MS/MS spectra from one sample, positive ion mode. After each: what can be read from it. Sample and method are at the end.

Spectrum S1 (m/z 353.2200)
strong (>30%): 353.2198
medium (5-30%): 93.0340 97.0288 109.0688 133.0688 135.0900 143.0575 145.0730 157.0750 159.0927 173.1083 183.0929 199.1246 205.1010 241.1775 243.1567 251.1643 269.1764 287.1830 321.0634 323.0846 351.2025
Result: Low-mass fragments fit 97.0288 C5H5O2+. It comes off at 3.8 min.

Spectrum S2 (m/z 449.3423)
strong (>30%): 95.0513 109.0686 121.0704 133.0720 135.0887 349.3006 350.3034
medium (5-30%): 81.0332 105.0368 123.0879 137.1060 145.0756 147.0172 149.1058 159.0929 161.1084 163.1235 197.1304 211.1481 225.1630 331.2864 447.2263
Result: Low-mass fragments fit 145.0756 C9H9N2+, 81.0332 C5H5O+. It comes off at 4.2 min.

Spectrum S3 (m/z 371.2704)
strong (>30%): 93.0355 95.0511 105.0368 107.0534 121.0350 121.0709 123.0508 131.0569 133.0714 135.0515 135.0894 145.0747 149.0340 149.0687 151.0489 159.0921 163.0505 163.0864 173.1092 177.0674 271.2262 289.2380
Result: Low-mass fragments fit 159.0921 C10H11N2+. Possible markers: 159.0921 (tryptophan immonium). It comes off at 5.0 min.

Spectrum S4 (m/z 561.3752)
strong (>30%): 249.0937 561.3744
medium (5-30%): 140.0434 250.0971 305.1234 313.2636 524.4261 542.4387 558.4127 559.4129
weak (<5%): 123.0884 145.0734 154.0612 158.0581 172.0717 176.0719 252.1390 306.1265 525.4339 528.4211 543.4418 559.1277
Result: Low-mass fragments fit 172.0717 C6H10N3O3+, 154.0612 C6H8N3O2+. It comes off at 6.5 min.

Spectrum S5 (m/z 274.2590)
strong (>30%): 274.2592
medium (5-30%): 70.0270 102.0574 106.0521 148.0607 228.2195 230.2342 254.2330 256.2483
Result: Neutral losses: H2O to 256.2483. It comes off at 8.2 min.

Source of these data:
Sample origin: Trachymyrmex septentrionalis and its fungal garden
Mass spectrometer: impact HD
Study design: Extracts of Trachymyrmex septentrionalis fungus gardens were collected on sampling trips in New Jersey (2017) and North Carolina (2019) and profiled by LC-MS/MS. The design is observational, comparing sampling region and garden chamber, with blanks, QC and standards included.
Material: fungus garden
Latitude and longitude as deposited: 34.58 N, 78.45 W
Extract: dichloromethane:methanol 2:1
Study: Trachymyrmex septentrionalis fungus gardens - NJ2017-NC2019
